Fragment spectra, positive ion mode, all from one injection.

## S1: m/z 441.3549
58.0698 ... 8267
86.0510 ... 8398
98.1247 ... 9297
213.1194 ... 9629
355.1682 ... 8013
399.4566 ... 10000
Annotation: The ion is C24H50NaO5+. Another ion of the same compound would help confirm this. Some main peaks are unassigned, so the spectrum may be mixed. tR 5.8 min. Collision energy 21.

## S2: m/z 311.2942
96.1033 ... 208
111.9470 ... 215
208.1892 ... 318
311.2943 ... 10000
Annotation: Tentative composition C20H39O2+. tR 5.8 min. Collision energy 21.

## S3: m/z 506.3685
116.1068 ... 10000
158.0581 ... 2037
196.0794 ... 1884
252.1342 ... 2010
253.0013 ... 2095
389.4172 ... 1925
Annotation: Candidate ion formulas, none certain: C26H52NO8+, score 0.20. tR 5.8 min. Collision energy 21.

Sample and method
Sample origin: Homo sapiens; human cytomegalovirus
Acquired on: Thermo Orbitrap Exploris 240
Run details: treatment: HCMV infection with phosphonoacetic acid; method: positive mode, reversed phase C18; strain: primary human foreskin fibroblasts (HFF); material: cultured primary fibroblast cells; dose: 100 ug/mL; time: 72 hours post infection
Project: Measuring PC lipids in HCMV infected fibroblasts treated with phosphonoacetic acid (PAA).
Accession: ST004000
